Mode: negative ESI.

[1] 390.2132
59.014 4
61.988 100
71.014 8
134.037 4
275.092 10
Formula candidates: C18H32NO8-, score 0.85. If C18H32NO8-: assigned ions: 71.014 C3H3O2-, 59.014 C2H3O2-. Collision energy 27.5.

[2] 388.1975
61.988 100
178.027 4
Best ion formula, uncertain: C18H30NO8-. Confidence 0.78. Collision energy 27.5.

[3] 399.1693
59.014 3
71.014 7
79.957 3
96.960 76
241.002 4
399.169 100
Likely formula C16H32O9S ([M-H]-, ion C16H31O9S-). Class: Fatty Acyls. Confidence 0.83. Collision energy 27.5.
Ranked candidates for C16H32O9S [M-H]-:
- CCCCCCCCCCOC1OC(COS(=O)(=O)O)C(O)C(O)C1O (in silico): 0.13
- CCCCCCCCCCOC1OC(CO)C(OS(=O)(=O)O)C(O)C1O (in silico): 0.07
- not listed: 0.80
Fragment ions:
- 59.014 = C2H3O2-
- 71.014 = C3H3O2-
- 96.960 = HO4S-
- 399.169 = C16H31O9S- (precursor)

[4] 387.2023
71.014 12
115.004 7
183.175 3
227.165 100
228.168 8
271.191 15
Best ion formula, uncertain: C19H31O8-. Confidence 0.79. Collision energy 27.5.
Fragment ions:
- 71.014 = C3H3O2-
- 115.004 = C4H3O4-
- 227.165 = C13H23O3- (loss of C6H8O5)

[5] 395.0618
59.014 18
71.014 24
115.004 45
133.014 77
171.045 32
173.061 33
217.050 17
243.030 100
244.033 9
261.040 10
Best ion formula, uncertain: C17H15O11-. Confidence 0.81. Collision energy 27.5.
Fragment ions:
- 59.014 = C2H3O2-
- 71.014 = C3H3O2-
- 115.004 = C4H3O4-
- 133.014 = C4H5O5-
- 171.045 = C11H7O2-
- 173.061 = C11H9O2-
- 217.050 = C12H9O4- (loss of C5H6O7)

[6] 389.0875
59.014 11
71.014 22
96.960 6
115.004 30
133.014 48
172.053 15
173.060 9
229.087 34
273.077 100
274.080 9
Composition C19H17O9-; not identified further. Collision energy 27.5.

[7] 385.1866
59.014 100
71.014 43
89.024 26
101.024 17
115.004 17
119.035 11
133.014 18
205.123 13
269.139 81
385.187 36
Likely formula C19H30O8 ([M-H]-, ion C19H29O8-). Confidence 0.83. Collision energy 27.5.
Fragment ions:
- 59.014 = C2H3O2-
- 71.014 = C3H3O2-
- 89.024 = C3H5O3-
- 101.024 = C4H5O3-
- 115.004 = C4H3O4-
- 119.035 = C4H7O4-
- 133.014 = C4H5O5-
- 205.123 = C13H17O2- (loss of C6H12O6)
- 269.139 = C14H21O5- (loss of C5H8O3)
- 385.187 = C19H29O8- (precursor)

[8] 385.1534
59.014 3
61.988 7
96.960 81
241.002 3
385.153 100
Best ion formula, uncertain: C15H29O9S-. Confidence 0.63. Collision energy 27.5.
Fragment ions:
- 96.960 = HO4S-
- 385.153 = C15H29O9S- (precursor)

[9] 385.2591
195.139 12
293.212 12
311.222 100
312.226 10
Composition C21H37O6-; not identified further. Collision energy 27.5.

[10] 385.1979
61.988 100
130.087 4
Best ion formula, uncertain: C18H29N2O7-. Confidence 0.53. Collision energy 27.5.
Fragment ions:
- 130.087 = C6H12NO2-

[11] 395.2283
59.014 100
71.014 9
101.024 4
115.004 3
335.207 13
Likely formula C16H32O7 ([M+CH3COO]-, ion C18H35O9-). Class: Fatty Acyls. Confidence 0.71. Collision energy 27.5.
Fragment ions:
- 59.014 = C2H3O2-
- 71.014 = C3H3O2-
- 101.024 = C4H5O3-
- 335.207 = C16H31O7- (loss of C2H4O2)

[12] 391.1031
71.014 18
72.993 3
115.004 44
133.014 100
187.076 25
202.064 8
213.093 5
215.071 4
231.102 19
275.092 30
Best ion formula, uncertain: C19H19O9-. Confidence 0.83. Collision energy 27.5.
Fragment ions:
- 71.014 = C3H3O2-
- 115.004 = C4H3O4-
- 133.014 = C4H5O5-
- 187.076 = C12H11O2-
- 213.093 = C14H13O2- (loss of C5H6O7)
- 231.102 = C14H15O3- (loss of C5H4O6)
- 275.092 = C15H15O5- (loss of C4H4O4)

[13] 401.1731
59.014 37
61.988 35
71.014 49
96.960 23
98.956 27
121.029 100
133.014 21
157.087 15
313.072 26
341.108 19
By mass alone: 121.029 C7H5O2-, 71.014 C3H3O2-, 59.014 C2H3O2-. Collision energy 27.5.

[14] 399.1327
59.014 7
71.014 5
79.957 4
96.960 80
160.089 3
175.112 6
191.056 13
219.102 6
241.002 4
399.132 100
By mass alone: 71.014 C3H3O2-, 59.014 C2H3O2-. Collision energy 27.5.

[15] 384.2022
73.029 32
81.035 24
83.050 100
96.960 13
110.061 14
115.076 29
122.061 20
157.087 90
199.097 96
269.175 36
By mass alone: 122.061 C7H8NO-, 115.076 C6H11O2-, 110.061 C6H8NO-, 83.050 C5H7O-, 81.035 C5H5O-, 73.029 C3H5O2-. Collision energy 27.5.

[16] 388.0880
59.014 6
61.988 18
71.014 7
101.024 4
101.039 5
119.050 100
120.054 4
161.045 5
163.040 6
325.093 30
Formula candidates: C15H18NO11-, score 0.72. If C15H18NO11-: main product ions: 163.040 C9H7O3-, 161.045 C6H9O5-, 119.050 C8H7O-, 101.039 C8H5-, 71.014 C3H3O2-, 59.014 C2H3O2-. Collision energy 27.5.

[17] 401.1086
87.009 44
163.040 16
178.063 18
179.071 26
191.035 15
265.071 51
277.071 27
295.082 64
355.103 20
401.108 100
Composition C17H21O11-; not identified further. Collision energy 27.5.

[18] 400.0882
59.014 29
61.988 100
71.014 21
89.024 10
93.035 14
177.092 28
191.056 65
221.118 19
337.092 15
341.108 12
Formula candidates: C17H17ClF2N3O4-, score 0.13. By mass alone: 93.035 C6H5O-, 89.024 C3H5O3-, 71.014 C3H3O2-, 59.014 C2H3O2-. Collision energy 27.5.

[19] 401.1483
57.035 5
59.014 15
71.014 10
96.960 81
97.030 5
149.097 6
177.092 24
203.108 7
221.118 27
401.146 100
By mass alone: 97.030 C5H5O2-, 71.014 C3H3O2-, 59.014 C2H3O2-, 57.035 C3H5O-. Collision energy 27.5.

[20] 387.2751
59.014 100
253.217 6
Probably MG 16:1, C19H36O4, as [M+CH3COO]-. Confidence 0.78. Collision energy 27.5.
Fragment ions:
- 59.014 = C2H3O2-

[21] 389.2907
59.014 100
Best ion formula, uncertain: C21H41O6-. Confidence 0.82. Collision energy 27.5.
Fragment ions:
- 59.014 = C2H3O2-

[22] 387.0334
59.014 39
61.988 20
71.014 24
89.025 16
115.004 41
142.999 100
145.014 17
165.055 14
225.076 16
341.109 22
Best ion formula, uncertain: C12H16ClO12-. Confidence 0.79. Collision energy 27.5.
Fragment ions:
- 59.014 = C2H3O2-
- 71.014 = C3H3O2-
- 89.025 = C3H5O3-
- 115.004 = C4H3O4-
- 142.999 = C5H3O5-
- 145.014 = C5H5O5-
- 165.055 = C9H9O3-

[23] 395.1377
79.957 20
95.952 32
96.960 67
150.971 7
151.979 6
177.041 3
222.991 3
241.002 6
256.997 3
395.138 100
Likely formula C16H28O9S ([M-H]-, ion C16H27O9S-). Confidence 0.85. Collision energy 27.5.
Fragment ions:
- 96.960 = HO4S-
- 150.971 = C3H3O5S-
- 177.041 = C6H9O6-
- 222.991 = C6H7O7S- (loss of C10H20O2)
- 395.138 = C16H27O9S- (precursor)

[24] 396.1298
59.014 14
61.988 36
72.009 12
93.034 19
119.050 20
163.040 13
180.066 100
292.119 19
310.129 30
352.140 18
Best ion formula, uncertain: C18H22NO9-. Confidence 0.85. Collision energy 27.5.
Fragment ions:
- 59.014 = C2H3O2-
- 72.009 = C2H2NO2-
- 93.034 = C6H5O-
- 119.050 = C8H7O-
- 163.040 = C9H7O3-
- 180.066 = C9H10NO3-
- 292.119 = C15H18NO5- (loss of C3H4O4)
- 310.129 = C15H20NO6- (loss of C3H2O3)
- 352.140 = C17H22NO7- (loss of CO2)

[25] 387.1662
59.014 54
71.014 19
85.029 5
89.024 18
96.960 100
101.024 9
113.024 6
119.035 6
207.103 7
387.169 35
Best ion formula, uncertain: C18H27O9-. The call may need more than this one scan. Collision energy 27.5.

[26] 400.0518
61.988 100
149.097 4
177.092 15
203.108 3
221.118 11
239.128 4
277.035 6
Best ion formula, uncertain: C15H14NO12-. Confidence 0.57. Collision energy 27.5.

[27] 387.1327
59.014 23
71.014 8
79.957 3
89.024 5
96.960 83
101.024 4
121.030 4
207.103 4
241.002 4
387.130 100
By mass alone: 89.024 C3H5O3-, 71.014 C3H3O2-, 59.014 C2H3O2-. Collision energy 27.5.

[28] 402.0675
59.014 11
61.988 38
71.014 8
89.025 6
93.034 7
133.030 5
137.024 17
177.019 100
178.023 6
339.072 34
Best ion formula, uncertain: C15H16NO12-. Confidence 0.57. Collision energy 27.5.
Fragment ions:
- 59.014 = C2H3O2-
- 71.014 = C3H3O2-
- 89.025 = C3H5O3-
- 93.034 = C6H5O-
- 133.030 = C8H5O2-
- 137.024 = C7H5O3-
- 177.019 = C9H5O4-

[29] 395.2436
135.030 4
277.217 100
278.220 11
Best ion formula, uncertain: C22H35O6-. Collision energy 27.5.

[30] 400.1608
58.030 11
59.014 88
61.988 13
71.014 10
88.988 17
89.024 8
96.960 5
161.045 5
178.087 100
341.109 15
Best ion formula, uncertain: C18H26NO9-. Confidence 0.67. Collision energy 27.5.
Fragment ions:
- 58.030 = C2H4NO-
- 59.014 = C2H3O2-
- 71.014 = C3H3O2-
- 88.988 = C2HO4-
- 89.024 = C3H5O3-
- 161.045 = C6H9O5-
- 178.087 = C10H12NO2-

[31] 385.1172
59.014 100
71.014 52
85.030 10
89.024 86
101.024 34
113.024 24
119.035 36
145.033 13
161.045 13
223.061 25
By mass alone: 113.024 C5H5O3-, 101.024 C4H5O3-, 89.024 C3H5O3-, 85.030 C4H5O2-, 71.014 C3H3O2-, 59.014 C2H3O2-. Commonly read as 113.024 (hexuronic acid or hexose fragment), 89.024 (lactate), though other structures fit. Collision energy 27.5.

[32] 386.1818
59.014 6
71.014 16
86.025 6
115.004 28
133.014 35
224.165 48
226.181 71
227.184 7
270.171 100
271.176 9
Best ion formula, uncertain: C18H28NO8-. Confidence 0.55. Collision energy 27.5.
Fragment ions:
- 59.014 = C2H3O2-
- 71.014 = C3H3O2-
- 86.025 = C3H4NO2-
- 115.004 = C4H3O4-
- 133.014 = C4H5O5-
- 224.165 = C13H22NO2- (loss of C5H6O6)
- 226.181 = C13H24NO2- (loss of C5H4O6)
- 270.171 = C14H24NO4- (loss of C4H4O4)

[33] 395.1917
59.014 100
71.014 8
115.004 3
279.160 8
Best ion formula, uncertain: C17H31O10-. Confidence 0.66. Collision energy 27.5.
Fragment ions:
- 59.014 = C2H3O2-
- 71.014 = C3H3O2-

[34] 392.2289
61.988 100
Best ion formula, uncertain: C18H34NO8-. Confidence 0.67. Collision energy 27.5.

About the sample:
Source given for the study: Solanum nigrum
Mass spectrometer: Q Exactive
Data set: Reference metabolome of Solanum nigrum, several tissues, redundant spectra removed
